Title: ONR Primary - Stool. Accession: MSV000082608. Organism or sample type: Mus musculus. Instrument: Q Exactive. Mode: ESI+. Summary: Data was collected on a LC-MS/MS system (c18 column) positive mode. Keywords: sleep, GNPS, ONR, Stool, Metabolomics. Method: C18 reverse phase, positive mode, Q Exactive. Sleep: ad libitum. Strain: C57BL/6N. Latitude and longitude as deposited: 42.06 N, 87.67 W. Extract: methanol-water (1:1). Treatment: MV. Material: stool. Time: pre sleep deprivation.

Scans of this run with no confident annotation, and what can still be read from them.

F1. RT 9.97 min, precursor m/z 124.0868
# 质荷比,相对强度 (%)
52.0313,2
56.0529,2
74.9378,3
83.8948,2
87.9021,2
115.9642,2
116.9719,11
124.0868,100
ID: Ion formula C6H10N3+; adduct and structure open. A better scan would help confirm this.

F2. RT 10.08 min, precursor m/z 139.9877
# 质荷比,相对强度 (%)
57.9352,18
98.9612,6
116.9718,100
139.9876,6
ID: Likely inorganic or metal-containing ion.

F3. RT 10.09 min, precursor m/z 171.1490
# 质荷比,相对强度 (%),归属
55.0547,5,C4H7+ loss of C5H12N2O
72.0447,68,C3H6NO+ loss of C6H13N
83.0858,17,C6H11+ loss of C3H8N2O
89.0709,86,C3H9N2O+ loss of C6H10
90.9476,5,
116.9718,21,
147.9692,5,
148.9621,3,
171.1490,100,precursor
ID: Tentatively 3-Cyclohexyl-1,1-dimethylurea, CN(C)C(=O)NC1CCCCC1 (C9H18N2O, [M+H]+).
Chance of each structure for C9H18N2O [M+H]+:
0.58 3-Cyclohexyl-1,1-dimethylurea, CN(C)C(=O)NC1CCCCC1
0.42 not listed

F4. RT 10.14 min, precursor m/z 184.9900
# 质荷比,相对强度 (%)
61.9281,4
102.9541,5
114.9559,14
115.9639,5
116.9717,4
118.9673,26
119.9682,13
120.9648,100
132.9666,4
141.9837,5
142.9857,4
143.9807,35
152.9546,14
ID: Likely inorganic or metal-containing ion.

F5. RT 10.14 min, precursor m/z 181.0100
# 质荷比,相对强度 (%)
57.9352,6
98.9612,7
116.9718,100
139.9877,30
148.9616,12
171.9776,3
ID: Likely inorganic or metal-containing ion.

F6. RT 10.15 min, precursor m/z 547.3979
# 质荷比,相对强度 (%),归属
57.0703,26,C4H9+
71.0857,41,C5H11+
75.0373,4,
113.1318,7,C8H17+
118.8617,5,
146.9923,5,C4H3O6+
193.0131,93,C9H5O5+
205.0115,6,
205.8450,5,
284.2629,6,
305.1374,100,C17H21O5+
326.6543,5,
377.3760,5,C26H49O+ loss of C7H6O5
ID: C33H55O6+; most likely C33H54O6 as [M+H]+. No structure assigned.
Chance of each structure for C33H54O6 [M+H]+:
0.30 Tris(2-ethylhexyl)trimellitate, CCCCC(CC)COC(=O)c1ccc(C(=O)OCC(CC)CCCC)c(C(=O)OCC(CC)CCCC)c1
0.12 tris(6-methylheptyl) benzene-1,2,4-tricarboxylate, CC(C)CCCCCOC(=O)c1ccc(C(=O)OCCCCCC(C)C)c(C(=O)OCCCCCC(C)C)c1
0.11 trioctyl benzene-1,2,4-tricarboxylate, CCCCCCCCOC(=O)c1ccc(C(=O)OCCCCCCCC)c(C(=O)OCCCCCCCC)c1
0.04 tris(2-ethylhexyl) benzene-1,2,3-tricarboxylate, CCCCC(CC)COC(=O)c1cccc(C(=O)OCC(CC)CCCC)c1C(=O)OCC(CC)CCCC
0.04 tris(6-methylheptyl) benzene-1,2,3-tricarboxylate, CC(C)CCCCCOC(=O)c1cccc(C(=O)OCCCCCC(C)C)c1C(=O)OCCCCCC(C)C
0.39 not listed

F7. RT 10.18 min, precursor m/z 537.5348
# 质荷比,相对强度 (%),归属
85.0471,3,
217.7470,3,
264.2716,4,
276.2234,3,
281.2944,27,C18H37N2+
282.2781,100,C18H36NO+
282.3070,4,
283.2838,7,
299.3048,24,C18H39N2O+
407.1423,3,
ID: [M+H]+ of C34H68N2O2; a weak lead is N-[2-(hexadecanoylamino)ethyl]hexadecanamide, CCCCCCCCCCCCCCCC(=O)NCCNC(=O)CCCCCCCCCCCCCCC or something close to it.
Chance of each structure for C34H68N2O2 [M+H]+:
0.67 N-[2-(hexadecanoylamino)ethyl]hexadecanamide, CCCCCCCCCCCCCCCC(=O)NCCNC(=O)CCCCCCCCCCCCCCC
0.33 not listed

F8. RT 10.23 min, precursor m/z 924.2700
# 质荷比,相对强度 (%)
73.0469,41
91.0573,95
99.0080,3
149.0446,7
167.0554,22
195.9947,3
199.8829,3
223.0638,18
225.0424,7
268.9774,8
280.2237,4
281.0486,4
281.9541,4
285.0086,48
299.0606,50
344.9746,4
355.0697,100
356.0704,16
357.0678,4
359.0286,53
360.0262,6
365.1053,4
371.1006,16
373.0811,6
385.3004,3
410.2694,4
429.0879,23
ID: Likely siloxane background ion.
